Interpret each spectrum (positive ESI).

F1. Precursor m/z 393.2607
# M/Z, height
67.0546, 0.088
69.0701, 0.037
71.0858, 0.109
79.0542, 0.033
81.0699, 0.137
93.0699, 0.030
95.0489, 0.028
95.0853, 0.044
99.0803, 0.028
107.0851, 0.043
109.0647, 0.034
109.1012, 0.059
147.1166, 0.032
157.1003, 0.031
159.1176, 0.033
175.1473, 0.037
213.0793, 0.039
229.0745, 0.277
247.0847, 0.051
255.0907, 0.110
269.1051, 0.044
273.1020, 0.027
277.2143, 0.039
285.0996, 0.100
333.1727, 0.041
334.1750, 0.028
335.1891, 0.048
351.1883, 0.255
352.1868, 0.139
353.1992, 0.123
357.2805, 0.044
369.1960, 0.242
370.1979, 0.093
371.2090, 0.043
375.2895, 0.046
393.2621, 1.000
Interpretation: Tentative composition C21H38NaO5+. This ion alone may not settle the call. Retention 5.7 min.

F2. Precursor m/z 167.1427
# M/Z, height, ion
55.0547, 0.068, C4H7+ loss of C7H12O
56.9652, 0.025, 
57.0339, 0.029, 
67.0545, 0.101, C5H7+ loss of C6H12O
69.0701, 0.191, C5H9+ loss of C6H10O
71.0495, 0.039, 
79.0544, 0.082, C6H7+ loss of C5H12O
81.0699, 0.143, C6H9+ loss of C5H10O
83.0493, 0.047, C5H7O+ loss of C6H12
83.0856, 0.219, C6H11+ loss of C5H8O
84.9597, 1.000, 
85.0648, 0.034, 
93.0698, 0.155, C7H9+ loss of C4H10O
95.0491, 0.070, C6H7O+ loss of C5H12
95.0853, 0.049, C7H11+ loss of C4H8O
97.0283, 0.042, 
97.0647, 0.058, C6H9O+ loss of C5H10
102.9701, 0.190, 
107.0855, 0.168, C8H11+ loss of C3H8O
109.1012, 0.026, 
111.0803, 0.071, C7H11O+ loss of C4H8
120.0806, 0.025, 
120.9808, 0.049, 
121.1010, 0.093, C9H13+ loss of C2H6O
124.0867, 0.053, 
125.0822, 0.048, 
125.0960, 0.026, 
125.9641, 0.039, 
125.9862, 0.038, 
131.0855, 0.026, 
143.9671, 0.028, 
143.9968, 0.041, 
149.0600, 0.075, 
149.0961, 0.033, 
149.1324, 0.268, C11H17+ loss of H2O
167.1429, 0.385, C11H19O+ precursor
Interpretation: The ion is C11H19O+. Confidence 1.00. Retention 5.7 min.

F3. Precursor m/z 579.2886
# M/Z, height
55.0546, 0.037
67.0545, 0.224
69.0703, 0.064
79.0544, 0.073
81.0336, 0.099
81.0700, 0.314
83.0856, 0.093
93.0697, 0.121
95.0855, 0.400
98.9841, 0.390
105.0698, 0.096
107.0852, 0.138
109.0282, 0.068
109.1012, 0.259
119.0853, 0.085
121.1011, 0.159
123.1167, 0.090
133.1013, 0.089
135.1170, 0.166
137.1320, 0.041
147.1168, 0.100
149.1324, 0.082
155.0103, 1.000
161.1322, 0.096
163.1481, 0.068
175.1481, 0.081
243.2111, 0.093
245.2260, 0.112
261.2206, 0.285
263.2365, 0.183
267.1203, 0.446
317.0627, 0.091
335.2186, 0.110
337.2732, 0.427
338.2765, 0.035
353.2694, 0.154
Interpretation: Small ions: 163.1481 C12H19+, 161.1322 C12H17+, 149.1324 C11H17+, 147.1168 C11H15+, 135.1170 C10H15+, 133.1013 C10H13+, 123.1167 C9H15+, 121.1011 C9H13+, 119.0853 C9H11+, 109.1012 C8H13+, 109.0282 C6H5O2+, 107.0852 C8H11+, 105.0698 C8H9+, 95.0855 C7H11+, 93.0697 C7H9+, 83.0856 C6H11+, 81.0700 C6H9+, 81.0336 C5H5O+, 79.0544 C6H7+, 69.0703 C5H9+, 67.0545 C5H7+. Retention 5.7 min.

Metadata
Source given for the study: C57BL/6N
Instrument: Q Exactive
Time: pre sleep deprivation
Material: control food
Method: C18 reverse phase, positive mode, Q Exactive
Extract: methanol-water (1:1)
Latitude and longitude as deposited: 42.06 N, 87.67 W
Study: ONR Primary - Stool
Tags: sleep, GNPS, ONR, Stool, Metabolomics
Repository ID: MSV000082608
